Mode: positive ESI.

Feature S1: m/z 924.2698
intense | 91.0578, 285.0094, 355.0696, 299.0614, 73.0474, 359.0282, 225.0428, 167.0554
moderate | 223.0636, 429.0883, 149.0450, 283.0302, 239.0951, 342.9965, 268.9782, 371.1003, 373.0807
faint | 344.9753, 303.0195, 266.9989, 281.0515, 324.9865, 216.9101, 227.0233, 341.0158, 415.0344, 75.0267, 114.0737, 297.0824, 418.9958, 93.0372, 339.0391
Likely siloxane background ion. RT 12.3 min.

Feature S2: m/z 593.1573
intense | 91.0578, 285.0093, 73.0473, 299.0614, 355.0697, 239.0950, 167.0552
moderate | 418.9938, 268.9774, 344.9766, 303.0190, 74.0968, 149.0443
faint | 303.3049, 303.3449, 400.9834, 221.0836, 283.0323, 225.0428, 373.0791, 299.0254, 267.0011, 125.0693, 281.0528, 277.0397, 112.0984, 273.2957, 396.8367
Likely siloxane background ion. RT 12.9 min.

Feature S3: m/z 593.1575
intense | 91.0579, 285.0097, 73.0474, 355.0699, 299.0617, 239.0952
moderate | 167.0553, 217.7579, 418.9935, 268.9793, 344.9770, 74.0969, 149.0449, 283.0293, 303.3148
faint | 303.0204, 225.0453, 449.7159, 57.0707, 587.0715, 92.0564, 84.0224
Likely siloxane background ion. RT 12.3 min.

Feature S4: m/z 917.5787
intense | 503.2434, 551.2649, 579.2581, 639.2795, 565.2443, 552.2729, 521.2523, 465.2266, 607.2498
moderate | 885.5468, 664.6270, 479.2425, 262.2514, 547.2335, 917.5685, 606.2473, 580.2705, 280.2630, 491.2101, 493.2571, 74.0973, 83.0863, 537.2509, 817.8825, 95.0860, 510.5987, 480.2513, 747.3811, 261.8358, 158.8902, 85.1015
Tentative composition C56H77N4O7+. RT 12.9 min.
Candidates for C56H76N4O7 [M+H]+, with the chance of each: C=Cc1c(C)c2cc3nc(c4c5nc(cc6[nH]c(cc1[nH]2)c(C)c6CC)C(C)=C5C(=O)OC4(OC)C(=O)OC)C(CCC(=O)OCC=C(C)CCCC(C)CCCC(C)CCCC(C)C)C3C: 27%; C=Cc1c2[nH]c(c1C)C=C1N=C(C(=C(O)C(=O)OC)C3=NC(=CC4=NC(=C2)C(C)=C4CC)C(C)=C3C(=O)OC)C(CCC(=O)OCC=C(C)CCCC(C)CCCC(C)CCCC(C)C)C1C: 4%; something else: 69%

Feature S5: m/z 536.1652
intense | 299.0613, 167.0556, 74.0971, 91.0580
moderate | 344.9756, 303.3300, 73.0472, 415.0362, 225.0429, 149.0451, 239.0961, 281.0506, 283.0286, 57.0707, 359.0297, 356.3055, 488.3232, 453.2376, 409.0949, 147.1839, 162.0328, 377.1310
Fragments with one fitting formula: 149.0451 C5H9O5+, 74.0971 C4H12N+, 57.0707 C4H9+. RT 12.3 min.

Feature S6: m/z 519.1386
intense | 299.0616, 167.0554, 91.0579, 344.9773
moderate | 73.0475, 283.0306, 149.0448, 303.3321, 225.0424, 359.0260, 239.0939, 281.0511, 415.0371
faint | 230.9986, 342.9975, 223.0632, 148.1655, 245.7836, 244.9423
Likely siloxane background ion. RT 12.2 min.

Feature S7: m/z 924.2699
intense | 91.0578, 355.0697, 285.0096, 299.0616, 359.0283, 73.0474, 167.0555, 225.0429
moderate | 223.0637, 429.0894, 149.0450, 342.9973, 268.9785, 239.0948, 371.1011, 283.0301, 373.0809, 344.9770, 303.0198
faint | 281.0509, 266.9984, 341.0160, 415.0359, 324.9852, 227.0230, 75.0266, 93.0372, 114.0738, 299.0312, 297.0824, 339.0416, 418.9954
Likely siloxane background ion. RT 12.6 min.

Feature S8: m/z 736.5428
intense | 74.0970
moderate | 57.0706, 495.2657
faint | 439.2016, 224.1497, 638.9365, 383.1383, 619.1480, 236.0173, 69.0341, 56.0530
Fragments with one fitting formula: 74.0970 C4H12N+, 57.0706 C4H9+. RT 12.6 min.

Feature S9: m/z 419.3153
intense | 149.0233, 71.0861, 57.0706, 85.1017
moderate | 217.8855, 217.9115, 307.8161
faint | 348.9120
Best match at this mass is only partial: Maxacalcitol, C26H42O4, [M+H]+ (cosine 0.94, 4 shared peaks). Formula candidates: C26H43O4+ 0.87. If right, neutral C26H42O4, [M+H]+. Fragments with one fitting formula: 85.1017 C6H13+, 71.0861 C5H11+, 57.0706 C4H9+. RT 12.3 min.

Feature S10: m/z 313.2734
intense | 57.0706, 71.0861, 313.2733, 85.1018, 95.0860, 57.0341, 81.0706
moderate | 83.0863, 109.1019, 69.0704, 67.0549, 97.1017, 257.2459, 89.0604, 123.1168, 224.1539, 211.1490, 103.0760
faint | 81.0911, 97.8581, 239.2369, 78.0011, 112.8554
Likely the lipid MG 16:0 (C19H38O4, [M+H-H2O]+). RT 12.3 min.

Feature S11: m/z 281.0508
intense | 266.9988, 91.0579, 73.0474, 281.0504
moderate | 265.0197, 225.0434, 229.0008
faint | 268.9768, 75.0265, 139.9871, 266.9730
Likely siloxane background ion. RT 12.9 min.

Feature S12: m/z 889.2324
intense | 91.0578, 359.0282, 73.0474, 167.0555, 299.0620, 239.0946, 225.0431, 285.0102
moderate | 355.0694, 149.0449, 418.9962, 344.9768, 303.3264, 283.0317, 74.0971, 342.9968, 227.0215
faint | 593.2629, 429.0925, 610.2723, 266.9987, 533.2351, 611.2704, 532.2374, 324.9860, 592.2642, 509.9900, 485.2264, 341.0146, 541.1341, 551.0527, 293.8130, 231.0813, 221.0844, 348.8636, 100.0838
Likely siloxane background ion. RT 12.8 min.

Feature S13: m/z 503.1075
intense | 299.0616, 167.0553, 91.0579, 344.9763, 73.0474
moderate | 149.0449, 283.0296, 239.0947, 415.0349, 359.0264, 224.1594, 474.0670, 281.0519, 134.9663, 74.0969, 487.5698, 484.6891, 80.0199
Likely siloxane background ion. RT 12.4 min.

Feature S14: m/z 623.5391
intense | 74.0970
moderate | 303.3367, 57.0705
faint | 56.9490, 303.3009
Fragments with one fitting formula: 74.0970 C4H12N+, 57.0705 C4H9+. RT 12.4 min.

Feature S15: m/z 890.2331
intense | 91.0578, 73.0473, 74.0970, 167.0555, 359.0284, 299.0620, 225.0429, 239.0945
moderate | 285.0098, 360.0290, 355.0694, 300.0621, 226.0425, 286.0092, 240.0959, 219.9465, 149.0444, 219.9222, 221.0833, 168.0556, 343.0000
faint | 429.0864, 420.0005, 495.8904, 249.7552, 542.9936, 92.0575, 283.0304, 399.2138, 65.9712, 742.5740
Likely siloxane background ion. RT 12.4 min.

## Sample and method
Mass spectrometer: Q Exactive HF
Study design: A panel of cyanobacterial strains was grown and sampled as culture supernatant (solid-phase extracted) and as cell pellet extract for non-targeted LC-MS/MS metabolomics. The study supports a native metabolomics screen for chymotrypsin-binding protease inhibitors. Blanks, a medium control and a QC are included.
Run type: blank
Method: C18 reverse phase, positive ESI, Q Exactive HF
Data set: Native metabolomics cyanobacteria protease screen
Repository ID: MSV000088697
